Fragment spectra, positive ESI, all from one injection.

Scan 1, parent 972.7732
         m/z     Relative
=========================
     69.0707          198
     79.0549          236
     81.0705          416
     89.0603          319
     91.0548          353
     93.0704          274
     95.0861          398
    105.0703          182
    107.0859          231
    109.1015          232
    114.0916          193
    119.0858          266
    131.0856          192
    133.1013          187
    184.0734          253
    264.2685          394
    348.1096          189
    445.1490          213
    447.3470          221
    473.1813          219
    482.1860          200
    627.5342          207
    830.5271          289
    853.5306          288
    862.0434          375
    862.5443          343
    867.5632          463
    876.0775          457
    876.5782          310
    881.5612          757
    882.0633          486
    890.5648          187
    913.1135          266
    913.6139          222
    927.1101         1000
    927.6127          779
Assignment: Small ions: 109.1015 C8H13+, 107.0859 C8H11+, 105.0703 C8H9+, 95.0861 C7H11+, 93.0704 C7H9+, 91.0548 C7H7+, 89.0603 C4H9O2+, 81.0705 C6H9+, 79.0549 C6H7+, 69.0707 C5H9+. Commonly read as 91.0548 (benzyl or tropylium), 89.0603 (polyethylene glycol unit), though other structures fit. Formula: undetermined. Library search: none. Collision energy 25.

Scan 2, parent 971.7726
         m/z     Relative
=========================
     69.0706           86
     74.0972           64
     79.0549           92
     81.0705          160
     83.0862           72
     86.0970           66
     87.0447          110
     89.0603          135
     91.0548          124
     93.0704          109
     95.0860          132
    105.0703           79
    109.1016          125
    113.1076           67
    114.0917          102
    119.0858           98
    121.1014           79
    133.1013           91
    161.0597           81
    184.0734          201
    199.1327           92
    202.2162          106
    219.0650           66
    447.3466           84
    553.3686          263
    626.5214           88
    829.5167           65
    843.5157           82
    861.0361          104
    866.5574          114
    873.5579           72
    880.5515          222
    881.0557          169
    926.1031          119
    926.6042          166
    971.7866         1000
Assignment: Small ions: 114.0917 C6H12NO+, 113.1076 C6H13N2+, 109.1016 C8H13+, 105.0703 C8H9+, 95.0860 C7H11+, 93.0704 C7H9+, 91.0548 C7H7+, 89.0603 C4H9O2+, 87.0447 C4H7O2+, 86.0970 C5H12N+, 83.0862 C6H11+, 81.0705 C6H9+, 79.0549 C6H7+, 74.0972 C4H12N+, 69.0706 C5H9+. Commonly read as 91.0548 (benzyl or tropylium), 89.0603 (polyethylene glycol unit), though other structures fit. Formula: undetermined. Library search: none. Collision energy 25.

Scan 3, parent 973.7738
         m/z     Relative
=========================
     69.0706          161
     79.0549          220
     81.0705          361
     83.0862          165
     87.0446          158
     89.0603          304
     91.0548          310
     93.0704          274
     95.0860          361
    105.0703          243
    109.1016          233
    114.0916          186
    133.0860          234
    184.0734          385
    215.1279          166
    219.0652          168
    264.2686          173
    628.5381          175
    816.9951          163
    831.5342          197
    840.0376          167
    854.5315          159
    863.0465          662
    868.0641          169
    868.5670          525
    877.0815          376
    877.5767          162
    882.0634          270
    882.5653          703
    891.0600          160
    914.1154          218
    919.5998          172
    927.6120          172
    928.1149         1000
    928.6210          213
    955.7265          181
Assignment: Small ions: 109.1016 C8H13+, 105.0703 C8H9+, 95.0860 C7H11+, 93.0704 C7H9+, 91.0548 C7H7+, 89.0603 C4H9O2+, 87.0446 C4H7O2+, 83.0862 C6H11+, 81.0705 C6H9+, 79.0549 C6H7+, 69.0706 C5H9+. Commonly read as 91.0548 (benzyl or tropylium), 89.0603 (polyethylene glycol unit), though other structures fit. Formula: undetermined. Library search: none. Collision energy 25.

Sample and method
Organism: Mus musculus
Mass spectrometer: Thermo Q Exactive Plus Orbitrap
Material: liver
Treatment: 500 nm polystyrene microplastic
Time: 12 weeks
Dose: 100 mg/kg body weight weekly
This injection: chromatography: None (Direct infusion); sample source: Liver
Title: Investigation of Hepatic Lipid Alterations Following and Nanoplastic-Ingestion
